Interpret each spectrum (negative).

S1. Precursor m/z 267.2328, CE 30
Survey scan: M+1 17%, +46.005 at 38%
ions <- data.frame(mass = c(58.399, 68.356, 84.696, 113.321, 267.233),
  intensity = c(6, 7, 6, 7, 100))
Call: Best ion formula, uncertain: C17H31O2-. A better scan would help confirm this. tR 15.7 min.

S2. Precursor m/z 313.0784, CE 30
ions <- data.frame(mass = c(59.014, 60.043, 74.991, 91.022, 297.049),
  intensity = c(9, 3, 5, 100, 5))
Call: Tentative formulas, best first: C11H21O6S2- 0.91. The first would be C11H22O6S2 as [M-H]-. Assuming C11H21O6S2-: main product ions: 91.022 C3H7OS-, 74.991 C2H3OS-, 59.014 C2H3O2-. The spectrum may be mixed. tR 15.7 min.

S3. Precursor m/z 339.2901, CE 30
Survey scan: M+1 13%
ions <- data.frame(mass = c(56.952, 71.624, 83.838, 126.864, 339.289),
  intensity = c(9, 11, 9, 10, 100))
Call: Best ion formula, uncertain: C21H39O3-. A better scan would help confirm this. tR 15.7 min.

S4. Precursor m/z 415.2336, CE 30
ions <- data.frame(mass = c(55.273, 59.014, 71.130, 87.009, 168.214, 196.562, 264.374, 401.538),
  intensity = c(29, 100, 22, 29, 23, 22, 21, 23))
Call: Best ion formula, uncertain: C21H35O8-. Much of the strong signal is not assigned to this ion. The spectrum may be mixed. tR 15.7 min.

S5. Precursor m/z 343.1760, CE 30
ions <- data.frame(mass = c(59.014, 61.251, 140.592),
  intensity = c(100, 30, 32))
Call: Composition C17H27O7-; not identified further. A better scan would help confirm this. The spectrum may be mixed. tR 15.7 min.
Fragment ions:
  59.014 C2H3O2-

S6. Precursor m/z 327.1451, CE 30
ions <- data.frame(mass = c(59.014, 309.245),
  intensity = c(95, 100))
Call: Best ion formula, uncertain: C16H23O7-. A better scan would help confirm this. The spectrum may be mixed. tR 15.7 min.

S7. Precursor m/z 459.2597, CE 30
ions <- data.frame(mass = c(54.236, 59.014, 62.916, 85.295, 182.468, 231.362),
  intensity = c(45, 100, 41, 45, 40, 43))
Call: Best ion formula, uncertain: C23H39O9-. A better scan would help confirm this. Much of the strong signal is not assigned to this ion. The spectrum may be mixed. tR 15.7 min.

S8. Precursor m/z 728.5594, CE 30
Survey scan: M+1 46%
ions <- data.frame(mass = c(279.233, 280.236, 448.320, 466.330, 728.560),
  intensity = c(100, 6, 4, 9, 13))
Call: A weak lead: PE O-36:2, C41H80NO7P, [M-H]-. tR 15.7 min.
Fragment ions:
  279.233 C18H31O2-
  448.320 C23H47NO5P-
  466.330 C23H49NO6P-
  728.560 precursor

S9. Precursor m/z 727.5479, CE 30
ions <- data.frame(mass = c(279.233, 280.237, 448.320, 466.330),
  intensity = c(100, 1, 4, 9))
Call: A weak lead: PE O-36:3, C41H78NO7P, [M-H]-. The selected precursor is its M+1 isotope peak. tR 15.7 min.

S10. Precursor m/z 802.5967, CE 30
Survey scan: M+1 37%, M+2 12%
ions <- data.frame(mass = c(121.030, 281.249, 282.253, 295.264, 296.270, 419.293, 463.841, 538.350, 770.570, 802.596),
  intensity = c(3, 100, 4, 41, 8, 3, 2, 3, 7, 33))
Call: Likely the lipid PS O-38:1 (C44H86NO9P, [M-H]-). tR 15.7 min.
Fragment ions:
  281.249 C18H33O2-
  295.264 C19H35O2-
  770.570 C43H81NO8P-
  802.596 precursor

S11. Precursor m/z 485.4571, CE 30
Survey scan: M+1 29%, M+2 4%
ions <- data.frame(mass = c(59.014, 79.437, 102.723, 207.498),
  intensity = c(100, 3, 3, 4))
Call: Best ion formula, uncertain: C30H61O4-. A better scan would help confirm this. tR 15.7 min.
Fragment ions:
  59.014 C2H3O2-

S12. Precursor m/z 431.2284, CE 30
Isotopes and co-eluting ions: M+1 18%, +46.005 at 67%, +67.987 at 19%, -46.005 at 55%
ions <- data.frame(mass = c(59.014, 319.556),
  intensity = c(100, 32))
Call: Composition C21H35O9-; not identified further. A better scan would help confirm this. tR 15.7 min.
Fragment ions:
  59.014 C2H3O2-

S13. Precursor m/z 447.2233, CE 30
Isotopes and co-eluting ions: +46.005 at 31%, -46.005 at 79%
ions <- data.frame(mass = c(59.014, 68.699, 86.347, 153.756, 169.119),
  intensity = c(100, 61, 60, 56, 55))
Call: Composition C21H35O10-; not identified further. A better scan would help confirm this. Much of the strong signal is not assigned to this ion. tR 15.7 min.

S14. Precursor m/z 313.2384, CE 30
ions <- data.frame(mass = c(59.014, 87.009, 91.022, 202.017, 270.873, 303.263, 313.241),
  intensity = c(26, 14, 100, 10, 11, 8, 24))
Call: Best ion formula, uncertain: C18H33O4-. A better scan would help confirm this. Much of the strong signal is not assigned to this ion. The spectrum may be mixed. tR 15.7 min.

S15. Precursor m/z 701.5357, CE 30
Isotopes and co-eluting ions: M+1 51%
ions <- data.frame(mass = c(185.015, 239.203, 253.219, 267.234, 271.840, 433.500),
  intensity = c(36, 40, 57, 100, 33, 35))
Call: Best ion formula, uncertain: C43H73O7-. A better scan would help confirm this. tR 15.8 min.

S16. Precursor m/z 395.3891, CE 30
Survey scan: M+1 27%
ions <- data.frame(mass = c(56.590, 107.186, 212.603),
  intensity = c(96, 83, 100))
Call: Best ion formula, uncertain: C26H51O2-. A better scan would help confirm this. Much of the strong signal is not assigned to this ion. tR 15.8 min.

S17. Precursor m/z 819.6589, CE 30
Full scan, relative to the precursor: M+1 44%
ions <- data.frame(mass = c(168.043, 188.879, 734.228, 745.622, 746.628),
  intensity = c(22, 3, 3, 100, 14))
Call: Likely the lipid SM 38:0;O2 (C43H89N2O6P, [M+CH3COO]-). tR 15.8 min.
Fragment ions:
  168.043 C4H11NO4P-
  745.622 C42H86N2O6P-

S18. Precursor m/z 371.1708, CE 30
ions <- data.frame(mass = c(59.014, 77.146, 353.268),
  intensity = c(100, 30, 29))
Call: Composition C18H27O8-; not identified further. A better scan would help confirm this. The spectrum may be mixed. tR 15.8 min.
Fragment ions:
  59.014 C2H3O2-

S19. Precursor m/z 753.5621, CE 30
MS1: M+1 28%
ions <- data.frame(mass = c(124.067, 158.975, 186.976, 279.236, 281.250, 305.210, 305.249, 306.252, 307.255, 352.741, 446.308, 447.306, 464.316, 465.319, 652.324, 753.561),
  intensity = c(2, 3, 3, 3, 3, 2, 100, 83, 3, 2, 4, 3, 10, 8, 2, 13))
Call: Lipid PE O-38:4 (C43H80NO7P, [M-H]-); chains and positions are not fixed. The selected precursor is its M+1 isotope peak. tR 15.8 min.

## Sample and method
MS platform: Thermo Orbitrap ID-X Tribrid
Study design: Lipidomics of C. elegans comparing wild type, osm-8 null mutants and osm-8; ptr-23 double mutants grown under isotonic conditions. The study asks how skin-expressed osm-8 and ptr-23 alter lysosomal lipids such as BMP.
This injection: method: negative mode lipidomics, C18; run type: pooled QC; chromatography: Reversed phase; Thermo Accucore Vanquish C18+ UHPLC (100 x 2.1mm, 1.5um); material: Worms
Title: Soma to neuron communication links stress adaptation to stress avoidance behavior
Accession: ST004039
